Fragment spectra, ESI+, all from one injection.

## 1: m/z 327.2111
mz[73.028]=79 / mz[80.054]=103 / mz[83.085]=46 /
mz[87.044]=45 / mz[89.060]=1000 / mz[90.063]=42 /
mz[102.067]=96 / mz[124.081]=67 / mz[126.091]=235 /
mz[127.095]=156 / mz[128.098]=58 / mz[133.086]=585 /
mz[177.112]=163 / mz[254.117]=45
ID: Small ions: 133.086 C6H13O3+, 126.091 C7H12NO+, 89.060 C4H9O2+, 73.028 C3H5O2+. Often a marker: 133.086 (polyethylene glycol unit), 89.060 (polyethylene glycol unit); isomers are possible. No confident formula. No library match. It comes off at 10.2 min.

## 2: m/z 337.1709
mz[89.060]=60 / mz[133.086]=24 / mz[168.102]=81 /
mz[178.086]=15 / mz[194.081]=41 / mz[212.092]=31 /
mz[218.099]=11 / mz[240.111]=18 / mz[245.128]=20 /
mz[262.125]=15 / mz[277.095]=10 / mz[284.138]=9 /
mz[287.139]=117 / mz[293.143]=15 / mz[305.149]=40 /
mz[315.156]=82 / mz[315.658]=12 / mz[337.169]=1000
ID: Small ions: 133.086 C6H13O3+, 89.060 C4H9O2+. Often a marker: 133.086 (polyethylene glycol unit), 89.060 (polyethylene glycol unit); isomers are possible. No confident formula. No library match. It comes off at 10.2 min.

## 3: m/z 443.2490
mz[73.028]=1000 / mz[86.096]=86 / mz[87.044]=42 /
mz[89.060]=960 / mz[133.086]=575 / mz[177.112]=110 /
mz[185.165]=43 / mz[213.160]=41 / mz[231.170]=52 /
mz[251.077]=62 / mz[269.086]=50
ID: Likely formula C19H38O11 ([M+H]+, ion C19H39O11+). (p = 0.75). It comes off at 10.2 min.
Peak formulas, by exact mass: 73.028 C3H5O2+ | 87.044 C4H7O2+ | 89.060 C4H9O2+ | 133.086 C6H13O3+ | 177.112 C8H17O4+ | 269.086 C9H17O9+
Ranked candidates for C19H38O11 [M+H]+: 17% O=COCCOCCOCCOCCOCCOCCOCCOCCOCCO (in silico) | 5% O=C(O)CCOCCOCCOCCOCCOCCOCCOCCOCCO | 78% other

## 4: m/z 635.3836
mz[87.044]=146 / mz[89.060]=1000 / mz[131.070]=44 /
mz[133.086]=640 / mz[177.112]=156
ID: [M+H]+ of C28H58O15, probably HO-PEG14-OH, OCCOCCOCCOCCOCCOCCOCCOCCOCCOCCOCCOCCOCCOCCO. (p = 0.83). It comes off at 10.3 min.
Peak formulas, by exact mass: 87.044 C4H7O2+ | 89.060 C4H9O2+ (*CCOCCO) | 131.070 C6H11O3+ | 133.086 C6H13O3+ (*CCOCCOCCO) | 177.112 C8H17O4+ (*CCOCCOCCOCCO)
Ranked candidates for C28H58O15 [M+H]+: 83% HO-PEG14-OH, OCCOCCOCCOCCOCCOCCOCCOCCOCCOCCOCCOCCOCCOCCO | 17% other

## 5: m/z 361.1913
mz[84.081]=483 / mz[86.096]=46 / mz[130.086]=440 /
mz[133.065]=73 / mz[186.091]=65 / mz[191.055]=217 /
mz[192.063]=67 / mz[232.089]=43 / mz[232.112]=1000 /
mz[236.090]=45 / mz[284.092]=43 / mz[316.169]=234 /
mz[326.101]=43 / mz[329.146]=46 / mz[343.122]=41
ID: Losses from the precursor: CH3NO to 316.169. Formula candidates: C23H25N2O2+, score 0.55. The first would be C23H24N2O2 as [M+H]+. Under C23H25N2O2+: main product ions: 316.169 C22H22NO+, 232.112 C17H14N+, 186.091 C12H12NO+, 133.065 C9H9O+, 130.086 C6H12NO2+, 86.096 C5H12N+, 84.081 C5H10N+. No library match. It comes off at 10.3 min.

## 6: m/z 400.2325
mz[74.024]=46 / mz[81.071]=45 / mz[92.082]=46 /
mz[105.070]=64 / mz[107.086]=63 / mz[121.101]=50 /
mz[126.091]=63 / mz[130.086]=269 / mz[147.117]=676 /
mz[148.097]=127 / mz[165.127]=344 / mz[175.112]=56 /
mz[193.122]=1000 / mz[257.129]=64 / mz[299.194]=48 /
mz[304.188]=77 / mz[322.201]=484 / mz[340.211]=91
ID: Likely formula C20H33NO7 ([M+H]+, ion C20H34NO7+). (p = 0.72). It comes off at 10.3 min.
Peak formulas, by exact mass: 74.024 C2H4NO2+ | 81.071 C6H9+ | 105.070 C8H9+ | 107.086 C8H11+ | 121.101 C9H13+ | 126.091 C7H12NO+ | 130.086 C6H12NO2+ | 147.117 C11H15+ | 148.097 C6H14NO3+ | 165.127 C11H17O+ | 175.112 C12H15O+ | 193.122 C12H17O2+ | 322.201 C18H28NO4+ | 340.211 C18H30NO5+

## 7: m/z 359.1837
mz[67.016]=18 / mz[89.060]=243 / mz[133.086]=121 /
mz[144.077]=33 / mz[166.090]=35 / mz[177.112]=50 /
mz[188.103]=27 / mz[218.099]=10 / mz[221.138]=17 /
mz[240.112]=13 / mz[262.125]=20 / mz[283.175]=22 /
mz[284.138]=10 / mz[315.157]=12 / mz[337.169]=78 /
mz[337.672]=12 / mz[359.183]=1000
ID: Small ions: 144.077 C5H10N3O2+, 133.086 C6H13O3+, 89.060 C4H9O2+. Often a marker: 133.086 (polyethylene glycol unit), 89.060 (polyethylene glycol unit); isomers are possible. No confident formula. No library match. It comes off at 10.3 min.

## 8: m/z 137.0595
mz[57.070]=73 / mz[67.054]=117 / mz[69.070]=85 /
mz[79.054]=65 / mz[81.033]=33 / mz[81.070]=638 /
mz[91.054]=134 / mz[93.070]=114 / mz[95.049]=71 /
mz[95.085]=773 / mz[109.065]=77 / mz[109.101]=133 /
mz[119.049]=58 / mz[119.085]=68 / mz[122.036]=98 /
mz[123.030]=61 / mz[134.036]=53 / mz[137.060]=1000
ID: Likely formula C8H8O2 ([M+H]+, ion C8H9O2+). (p = 0.80). It comes off at 10.4 min.
Peak formulas, by exact mass: 67.054 C5H7+ | 79.054 C6H7+ | 81.033 C5H5O+ | 81.070 C6H9+ | 91.054 C7H7+ | 93.070 C7H9+ | 95.049 C6H7O+ | 109.065 C7H9O+ | 119.049 C8H7O+ | 122.036 C7H6O2+• | 137.060 C8H9O2+ (precursor)

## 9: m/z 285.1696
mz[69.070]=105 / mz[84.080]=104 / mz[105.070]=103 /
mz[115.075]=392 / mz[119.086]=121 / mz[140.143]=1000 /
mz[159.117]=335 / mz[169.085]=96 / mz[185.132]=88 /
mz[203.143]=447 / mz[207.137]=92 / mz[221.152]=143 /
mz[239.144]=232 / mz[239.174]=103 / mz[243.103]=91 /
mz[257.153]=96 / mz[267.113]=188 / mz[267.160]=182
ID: Small ions: 140.143 C9H18N+, 119.086 C9H11+, 115.075 C6H11O2+, 105.070 C8H9+, 84.080 C5H10N+, 69.070 C5H9+. No confident formula. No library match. It comes off at 10.4 min.

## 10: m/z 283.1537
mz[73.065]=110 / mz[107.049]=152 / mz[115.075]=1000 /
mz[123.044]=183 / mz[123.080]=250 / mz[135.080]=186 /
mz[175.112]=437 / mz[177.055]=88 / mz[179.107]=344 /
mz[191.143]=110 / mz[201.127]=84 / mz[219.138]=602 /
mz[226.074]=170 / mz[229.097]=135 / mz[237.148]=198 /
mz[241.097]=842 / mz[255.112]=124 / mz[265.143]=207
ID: Likely formula C15H22O5 ([M+H]+, ion C15H23O5+). (p = 0.89). It comes off at 10.4 min.
Peak formulas, by exact mass: 73.065 C4H9O+ | 107.049 C7H7O+ | 115.075 C6H11O2+ | 123.044 C7H7O2+ | 123.080 C8H11O+ | 135.080 C9H11O+ | 175.112 C12H15O+ | 179.107 C11H15O2+ | 191.143 C13H19O+ | 201.127 C14H17O+ | 219.138 C14H19O2+ | 237.148 C14H21O3+ | 265.143 C15H21O4+

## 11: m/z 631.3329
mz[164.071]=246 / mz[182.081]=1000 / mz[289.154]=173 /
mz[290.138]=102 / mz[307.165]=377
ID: Formula candidates: C32H47N4O9+, score 0.17. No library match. It comes off at 10.4 min.

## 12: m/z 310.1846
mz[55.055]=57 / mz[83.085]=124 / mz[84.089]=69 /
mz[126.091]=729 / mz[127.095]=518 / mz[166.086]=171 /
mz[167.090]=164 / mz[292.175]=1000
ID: Losses from the precursor: H2O to 292.175. Small ions: 166.086 C9H12NO2+, 126.091 C7H12NO+, 83.085 C6H11+, 55.055 C4H7+. No confident formula. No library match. It comes off at 10.5 min.

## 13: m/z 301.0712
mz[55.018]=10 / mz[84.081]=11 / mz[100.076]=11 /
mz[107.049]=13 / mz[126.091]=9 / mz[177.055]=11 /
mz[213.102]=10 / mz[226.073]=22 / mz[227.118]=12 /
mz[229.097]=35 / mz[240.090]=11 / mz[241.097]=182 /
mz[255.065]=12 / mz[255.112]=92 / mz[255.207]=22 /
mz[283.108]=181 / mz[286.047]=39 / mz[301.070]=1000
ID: Small ions: 126.091 C7H12NO+, 107.049 C7H7O+, 100.076 C5H10NO+, 84.081 C5H10N+, 55.018 C3H3O+. No confident formula. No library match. It comes off at 10.5 min.

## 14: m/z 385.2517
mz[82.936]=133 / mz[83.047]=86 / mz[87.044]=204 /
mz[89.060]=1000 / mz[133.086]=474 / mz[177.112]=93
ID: Small ions: 133.086 C6H13O3+, 89.060 C4H9O2+, 87.044 C4H7O2+. Often a marker: 133.086 (polyethylene glycol unit), 89.060 (polyethylene glycol unit); isomers are possible. No confident formula. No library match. It comes off at 10.5 min.

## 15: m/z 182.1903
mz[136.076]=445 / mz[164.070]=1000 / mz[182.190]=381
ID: Best ion formula, uncertain: C12H24N+. The call may need more than this one scan. Some main peaks are unassigned, so the spectrum may be mixed. It comes off at 10.5 min.

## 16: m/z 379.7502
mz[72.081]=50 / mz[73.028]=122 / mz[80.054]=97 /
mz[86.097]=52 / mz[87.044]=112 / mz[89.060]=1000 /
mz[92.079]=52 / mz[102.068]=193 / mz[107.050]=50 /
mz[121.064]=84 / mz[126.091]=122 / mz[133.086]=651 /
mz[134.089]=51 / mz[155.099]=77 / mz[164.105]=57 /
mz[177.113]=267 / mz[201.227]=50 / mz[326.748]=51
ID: Small ions: 133.086 C6H13O3+, 126.091 C7H12NO+, 121.064 C8H9O+, 89.060 C4H9O2+, 87.044 C4H7O2+, 86.097 C5H12N+, 73.028 C3H5O2+. Often a marker: 133.086 (polyethylene glycol unit), 89.060 (polyethylene glycol unit); isomers are possible. No confident formula. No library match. It comes off at 10.5 min.

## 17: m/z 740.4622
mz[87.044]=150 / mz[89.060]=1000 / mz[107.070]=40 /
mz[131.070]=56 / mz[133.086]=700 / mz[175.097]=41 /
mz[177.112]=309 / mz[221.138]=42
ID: [M+NH4]+ of C32H66O17, probably HO-PEG16-OH, OCCOCCOCCOCCOCCOCCOCCOCCOCCOCCOCCOCCOCCOCCOCCOCCO. Likely class: Organooxygen compounds. (p = 0.83). It comes off at 10.5 min.
Peak formulas, by exact mass: 87.044 C4H7O2+ | 89.060 C4H9O2+ (*CCOCCO) | 107.070 C4H11O3+ (*OCCOCCO) | 131.070 C6H11O3+ | 133.086 C6H13O3+ (*CCOCCOCCO) | 175.097 C8H15O4+ | 177.112 C8H17O4+ (*CCOCCOCCOCCO) | 221.138 C10H21O5+ (*CCOCCOCCOCCOCCO)
Ranked candidates for C32H66O17 [M+NH4]+: 83% HO-PEG16-OH, OCCOCCOCCOCCOCCOCCOCCOCCOCCOCCOCCOCCOCCOCCOCCOCCO | 17% other

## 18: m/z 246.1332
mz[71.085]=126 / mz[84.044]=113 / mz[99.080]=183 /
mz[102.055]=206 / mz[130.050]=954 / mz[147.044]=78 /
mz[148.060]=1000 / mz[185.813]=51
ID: [M+H]+ of C11H19NO5; best candidate, uncertain: Glu-C6:0, CCCCCC(=O)NC(CCC(=O)O)C(=O)O. (p = 0.52). It comes off at 10.6 min.
Peak formulas, by exact mass: 71.085 C5H11+ | 84.044 C4H6NO+ | 99.080 C6H11O+ | 102.055 C4H8NO2+ | 130.050 C5H8NO3+ | 147.044 C9H7O2+ | 148.060 C5H10NO4+
Ranked candidates for C11H19NO5 [M+H]+: 52% Glu-C6:0, CCCCCC(=O)NC(CCC(=O)O)C(=O)O | 4% 2-(3-methylpentanoylamino)pentanedioic acid, CCC(C)CC(=O)NC(CCC(=O)O)C(=O)O | 44% other

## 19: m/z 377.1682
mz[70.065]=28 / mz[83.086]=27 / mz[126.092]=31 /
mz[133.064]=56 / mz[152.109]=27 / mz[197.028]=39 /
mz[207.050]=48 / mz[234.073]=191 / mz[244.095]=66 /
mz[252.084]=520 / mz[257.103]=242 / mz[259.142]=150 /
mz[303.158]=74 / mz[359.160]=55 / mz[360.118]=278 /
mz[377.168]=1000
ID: Best ion formula, uncertain: C17H26N2NaO6+. (p = 0.51). It comes off at 10.6 min.
Peak formulas, by exact mass: 70.065 C4H8N+ | 83.086 C6H11+ | 126.092 C7H12NO+ | 133.064 C9H9O+ | 234.073 C10H13NNaO4+ | 244.095 C12H15NNaO3+ | 252.084 C10H15NNaO5+ | 257.103 C12H17O6+ | 259.142 C13H20N2NaO2+ | 377.168 C17H26N2NaO6+ (precursor)

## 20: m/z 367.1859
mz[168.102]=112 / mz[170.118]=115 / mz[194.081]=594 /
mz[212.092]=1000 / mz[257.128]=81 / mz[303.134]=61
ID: Best ion formula, uncertain: C18H27N2O6+. (p = 0.51). It comes off at 10.6 min.
Peak formulas, by exact mass: 168.102 C9H14NO2+ | 170.118 C9H16NO2+ | 194.081 C10H12NO3+ | 212.092 C10H14NO4+ | 257.128 C15H17N2O2+ | 303.134 C16H19N2O4+

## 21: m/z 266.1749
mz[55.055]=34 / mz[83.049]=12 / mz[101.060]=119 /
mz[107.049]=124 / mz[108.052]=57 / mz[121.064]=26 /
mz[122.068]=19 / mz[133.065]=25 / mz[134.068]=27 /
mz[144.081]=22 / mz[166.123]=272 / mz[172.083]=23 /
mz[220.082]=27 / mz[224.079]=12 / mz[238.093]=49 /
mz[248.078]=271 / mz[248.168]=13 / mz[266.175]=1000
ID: Likely formula C15H23NO3 ([M+H]+, ion C15H24NO3+). (p = 0.78). It comes off at 10.6 min.
Peak formulas, by exact mass: 55.055 C4H7+ | 83.049 C5H7O+ | 101.060 C5H9O2+ | 107.049 C7H7O+ | 121.064 C8H9O+ | 133.065 C9H9O+ | 144.081 C10H10N+ | 166.123 C10H16NO+ | 266.175 C15H24NO3+ (precursor)

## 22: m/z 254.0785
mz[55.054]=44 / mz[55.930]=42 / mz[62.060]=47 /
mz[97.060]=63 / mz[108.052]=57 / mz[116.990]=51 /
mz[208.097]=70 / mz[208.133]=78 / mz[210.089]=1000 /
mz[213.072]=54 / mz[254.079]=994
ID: Best ion formula, uncertain: C13H13NNaO3+. (p = 0.51). It comes off at 10.7 min.
Peak formulas, by exact mass: 55.054 C4H7+ | 62.060 C2H8NO+ | 210.089 C12H13NNaO+ | 254.079 C13H13NNaO3+ (precursor)

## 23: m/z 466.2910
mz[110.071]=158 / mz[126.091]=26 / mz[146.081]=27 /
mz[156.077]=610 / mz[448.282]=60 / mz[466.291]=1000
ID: Likely formula C24H39N3O6 ([M+H]+, ion C24H40N3O6+). (p = 0.77). It comes off at 10.7 min.
Peak formulas, by exact mass: 110.071 C5H8N3+ | 126.091 C7H12NO+ | 146.081 C6H12NO3+ | 156.077 C6H10N3O2+ | 448.282 C24H38N3O5+ | 466.291 C24H40N3O6+ (precursor)

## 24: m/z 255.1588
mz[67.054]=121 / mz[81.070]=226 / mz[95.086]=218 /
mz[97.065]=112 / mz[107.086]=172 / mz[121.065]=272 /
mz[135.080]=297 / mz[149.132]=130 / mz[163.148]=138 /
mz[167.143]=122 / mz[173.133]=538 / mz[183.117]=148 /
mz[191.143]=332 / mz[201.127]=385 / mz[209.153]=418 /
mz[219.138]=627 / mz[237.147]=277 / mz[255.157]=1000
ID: Losses from the precursor: 2 H2O to 219.138, CH2O2 to 209.153, 3 H2O to 201.127, CH2O2 + H2O to 191.143. Small ions: 167.143 C11H19O+, 163.148 C12H19+, 149.132 C11H17+, 135.080 C9H11O+, 121.065 C8H9O+, 107.086 C8H11+, 97.065 C6H9O+, 95.086 C7H11+, 81.070 C6H9+, 67.054 C5H7+. No confident formula. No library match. It comes off at 10.7 min.

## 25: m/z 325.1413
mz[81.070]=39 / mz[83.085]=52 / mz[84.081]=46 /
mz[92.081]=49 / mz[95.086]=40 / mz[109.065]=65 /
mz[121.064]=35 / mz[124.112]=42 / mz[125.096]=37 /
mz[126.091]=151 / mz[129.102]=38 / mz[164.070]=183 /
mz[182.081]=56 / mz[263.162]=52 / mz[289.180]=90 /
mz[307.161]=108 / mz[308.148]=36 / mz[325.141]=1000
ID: Small ions: 129.102 C6H13N2O+, 126.091 C7H12NO+, 125.096 C8H13O+, 124.112 C8H14N+, 121.064 C8H9O+, 109.065 C7H9O+, 95.086 C7H11+, 84.081 C5H10N+, 83.085 C6H11+, 81.070 C6H9+. Often a marker: 84.081 (lysine or pipecolate immonium); isomers are possible. No confident formula. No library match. It comes off at 10.7 min.

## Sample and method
Organism or sample type: Homo sapiens
Treatment: vegan diet
Method: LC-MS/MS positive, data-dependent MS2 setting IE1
Material: stool
Extract: wet
Data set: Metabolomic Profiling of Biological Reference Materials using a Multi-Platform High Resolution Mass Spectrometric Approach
